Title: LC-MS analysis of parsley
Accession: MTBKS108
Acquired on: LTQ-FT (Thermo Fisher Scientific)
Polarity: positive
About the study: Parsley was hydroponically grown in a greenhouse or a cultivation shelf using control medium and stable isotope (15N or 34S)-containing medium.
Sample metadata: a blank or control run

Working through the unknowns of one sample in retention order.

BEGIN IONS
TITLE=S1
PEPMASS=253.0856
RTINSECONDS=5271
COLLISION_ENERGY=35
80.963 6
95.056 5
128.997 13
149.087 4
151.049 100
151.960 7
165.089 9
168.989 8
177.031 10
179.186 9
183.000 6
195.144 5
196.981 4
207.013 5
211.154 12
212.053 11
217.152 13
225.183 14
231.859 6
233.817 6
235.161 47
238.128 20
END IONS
Tentative composition C16H13O3+. This ion alone may not settle the call. Much of the strong signal is not assigned to this ion.

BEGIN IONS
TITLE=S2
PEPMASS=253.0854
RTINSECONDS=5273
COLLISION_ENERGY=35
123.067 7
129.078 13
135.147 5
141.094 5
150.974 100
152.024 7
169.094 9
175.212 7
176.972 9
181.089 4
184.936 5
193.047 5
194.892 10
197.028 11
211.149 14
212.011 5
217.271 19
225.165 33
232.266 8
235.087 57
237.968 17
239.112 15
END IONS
Tentative composition C16H13O3+. This ion alone may not settle the call. Much of the strong signal is not assigned to this ion.

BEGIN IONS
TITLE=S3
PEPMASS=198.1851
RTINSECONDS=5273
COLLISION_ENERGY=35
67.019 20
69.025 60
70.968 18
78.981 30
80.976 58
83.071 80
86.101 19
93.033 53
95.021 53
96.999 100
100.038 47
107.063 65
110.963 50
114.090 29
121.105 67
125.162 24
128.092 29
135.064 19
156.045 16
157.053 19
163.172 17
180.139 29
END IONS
Tentative composition C12H24NO+. Much of the strong signal is not assigned to this ion.

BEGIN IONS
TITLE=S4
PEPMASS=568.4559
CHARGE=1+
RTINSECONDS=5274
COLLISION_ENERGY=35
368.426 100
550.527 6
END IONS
Formula candidates: C33H62NO6+ (40% of fragment height). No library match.

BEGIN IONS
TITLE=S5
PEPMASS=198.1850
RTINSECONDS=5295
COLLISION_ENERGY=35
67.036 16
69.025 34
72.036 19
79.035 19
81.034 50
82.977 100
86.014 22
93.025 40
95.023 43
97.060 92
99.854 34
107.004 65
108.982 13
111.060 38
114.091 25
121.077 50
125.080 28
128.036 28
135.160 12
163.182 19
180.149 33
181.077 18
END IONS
Tentative composition C12H24NO+. Much of the strong signal is not assigned to this ion. The spectrum may be mixed.

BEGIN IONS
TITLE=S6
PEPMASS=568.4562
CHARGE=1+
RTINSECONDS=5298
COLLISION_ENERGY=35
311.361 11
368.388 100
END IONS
Formula candidates: C33H62NO6+ (51% of fragment height). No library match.

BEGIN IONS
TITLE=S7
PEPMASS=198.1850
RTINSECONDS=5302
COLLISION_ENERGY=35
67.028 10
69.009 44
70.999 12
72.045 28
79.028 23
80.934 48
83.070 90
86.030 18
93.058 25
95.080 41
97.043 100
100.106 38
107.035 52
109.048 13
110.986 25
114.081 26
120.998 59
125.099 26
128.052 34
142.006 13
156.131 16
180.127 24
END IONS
Formula: undetermined. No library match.

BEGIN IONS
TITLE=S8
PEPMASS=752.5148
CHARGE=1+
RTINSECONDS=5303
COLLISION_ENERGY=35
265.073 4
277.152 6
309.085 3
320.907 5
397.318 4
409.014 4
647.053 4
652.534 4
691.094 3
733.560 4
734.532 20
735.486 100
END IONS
Formula candidates: C38H74NO13+ (54% of fragment height). Assuming C38H74NO13+: fragment formulas: 735.486 C38H71O13+, 652.534 C35H74NO9+. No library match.

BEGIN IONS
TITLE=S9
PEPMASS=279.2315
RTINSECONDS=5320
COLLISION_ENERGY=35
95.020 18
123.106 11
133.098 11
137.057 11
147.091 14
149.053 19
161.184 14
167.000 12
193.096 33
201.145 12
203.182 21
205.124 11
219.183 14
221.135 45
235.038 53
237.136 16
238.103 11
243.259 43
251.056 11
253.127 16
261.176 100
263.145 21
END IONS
Tentative composition C18H31O2+. This ion alone may not settle the call. Much of the strong signal is not assigned to this ion.

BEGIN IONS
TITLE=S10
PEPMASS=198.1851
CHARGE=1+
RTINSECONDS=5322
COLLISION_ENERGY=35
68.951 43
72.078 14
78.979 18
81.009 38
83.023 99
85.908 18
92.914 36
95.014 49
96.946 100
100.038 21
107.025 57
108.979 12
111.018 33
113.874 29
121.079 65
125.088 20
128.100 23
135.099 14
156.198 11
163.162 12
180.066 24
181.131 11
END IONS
Tentative composition C12H24NO+. Much of the strong signal is not assigned to this ion.

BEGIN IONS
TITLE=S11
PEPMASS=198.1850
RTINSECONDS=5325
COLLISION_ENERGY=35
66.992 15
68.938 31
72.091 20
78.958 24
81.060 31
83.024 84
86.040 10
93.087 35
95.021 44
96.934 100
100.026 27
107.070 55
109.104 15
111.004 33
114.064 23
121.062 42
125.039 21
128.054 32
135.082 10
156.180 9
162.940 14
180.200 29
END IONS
Tentative composition C12H24NO+. Much of the strong signal is not assigned to this ion.

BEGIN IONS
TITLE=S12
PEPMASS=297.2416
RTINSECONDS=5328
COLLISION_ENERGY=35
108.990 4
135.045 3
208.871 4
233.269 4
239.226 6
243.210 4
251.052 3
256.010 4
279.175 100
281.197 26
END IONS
Tentative composition C18H33O3+. A better scan would help confirm this. Much of the strong signal is not assigned to this ion.

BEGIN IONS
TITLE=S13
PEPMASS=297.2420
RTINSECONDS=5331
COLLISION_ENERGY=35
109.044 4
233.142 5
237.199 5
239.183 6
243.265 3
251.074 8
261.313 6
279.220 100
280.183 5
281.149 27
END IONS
Tentative composition C18H33O3+. A better scan would help confirm this. Much of the strong signal is not assigned to this ion.

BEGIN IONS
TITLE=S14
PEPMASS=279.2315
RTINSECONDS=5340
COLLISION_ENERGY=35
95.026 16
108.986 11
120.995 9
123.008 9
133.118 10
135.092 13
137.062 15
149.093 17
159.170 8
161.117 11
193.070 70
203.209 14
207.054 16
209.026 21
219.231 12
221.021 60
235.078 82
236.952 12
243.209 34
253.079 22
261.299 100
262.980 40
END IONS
Tentative composition C18H31O2+. Much of the strong signal is not assigned to this ion.

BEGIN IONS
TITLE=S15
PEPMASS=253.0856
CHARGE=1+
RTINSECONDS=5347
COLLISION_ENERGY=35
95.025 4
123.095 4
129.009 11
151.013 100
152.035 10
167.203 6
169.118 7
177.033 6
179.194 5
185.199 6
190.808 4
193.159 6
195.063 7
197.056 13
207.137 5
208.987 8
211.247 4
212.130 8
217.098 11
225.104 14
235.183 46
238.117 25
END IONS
Tentative composition C16H13O3+. This ion alone may not settle the call. Much of the strong signal is not assigned to this ion.

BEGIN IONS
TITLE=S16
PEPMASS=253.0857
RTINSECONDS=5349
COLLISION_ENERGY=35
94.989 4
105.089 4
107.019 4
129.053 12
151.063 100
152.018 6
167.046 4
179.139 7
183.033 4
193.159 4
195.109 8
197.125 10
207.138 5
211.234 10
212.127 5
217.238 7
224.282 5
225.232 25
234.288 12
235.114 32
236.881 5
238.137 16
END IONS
Ion formula C16H13O3+; adduct and structure open. This ion alone may not settle the call. Much of the strong signal is not assigned to this ion.

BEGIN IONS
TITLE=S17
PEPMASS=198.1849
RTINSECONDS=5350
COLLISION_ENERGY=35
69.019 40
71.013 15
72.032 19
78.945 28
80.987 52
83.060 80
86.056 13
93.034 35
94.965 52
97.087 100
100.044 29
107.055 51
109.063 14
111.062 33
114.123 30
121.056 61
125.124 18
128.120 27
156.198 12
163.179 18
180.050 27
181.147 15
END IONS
Tentative composition C12H24NO+. Much of the strong signal is not assigned to this ion.

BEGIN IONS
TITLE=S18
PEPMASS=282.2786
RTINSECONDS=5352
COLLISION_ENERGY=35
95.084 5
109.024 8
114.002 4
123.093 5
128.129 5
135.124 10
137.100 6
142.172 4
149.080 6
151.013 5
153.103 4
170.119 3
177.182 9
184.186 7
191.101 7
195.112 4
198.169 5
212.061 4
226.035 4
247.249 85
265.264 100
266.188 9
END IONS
Ion formula C18H36NO+; adduct and structure open. A better scan would help confirm this. Much of the strong signal is not assigned to this ion.

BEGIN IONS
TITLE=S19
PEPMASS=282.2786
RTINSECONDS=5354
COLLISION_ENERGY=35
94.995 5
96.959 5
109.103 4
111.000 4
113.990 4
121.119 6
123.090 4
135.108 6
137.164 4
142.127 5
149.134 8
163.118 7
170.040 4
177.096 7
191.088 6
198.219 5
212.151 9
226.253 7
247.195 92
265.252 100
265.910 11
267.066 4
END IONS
Ion formula C18H36NO+; adduct and structure open. Much of the strong signal is not assigned to this ion.

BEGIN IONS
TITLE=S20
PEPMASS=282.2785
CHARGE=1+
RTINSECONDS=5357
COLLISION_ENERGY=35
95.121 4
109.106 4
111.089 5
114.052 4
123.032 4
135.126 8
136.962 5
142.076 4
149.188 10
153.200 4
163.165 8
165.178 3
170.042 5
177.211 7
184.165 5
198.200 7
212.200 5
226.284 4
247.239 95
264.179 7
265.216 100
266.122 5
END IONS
Ion formula C18H36NO+; adduct and structure open. A better scan would help confirm this. Much of the strong signal is not assigned to this ion.

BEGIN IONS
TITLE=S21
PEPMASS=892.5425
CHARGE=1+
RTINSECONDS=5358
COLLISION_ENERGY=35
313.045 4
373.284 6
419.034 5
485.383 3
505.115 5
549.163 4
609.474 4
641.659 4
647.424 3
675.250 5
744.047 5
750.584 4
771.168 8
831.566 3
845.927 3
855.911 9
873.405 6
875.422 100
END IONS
Tentative composition C48H78NO14+. Much of the strong signal is not assigned to this ion.

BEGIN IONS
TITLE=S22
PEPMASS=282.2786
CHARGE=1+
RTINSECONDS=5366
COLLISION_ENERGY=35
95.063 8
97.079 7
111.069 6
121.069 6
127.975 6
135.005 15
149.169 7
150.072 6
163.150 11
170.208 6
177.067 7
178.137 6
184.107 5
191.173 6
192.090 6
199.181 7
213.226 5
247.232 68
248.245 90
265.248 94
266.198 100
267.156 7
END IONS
Tentative composition C18H36NO+. Much of the strong signal is not assigned to this ion.
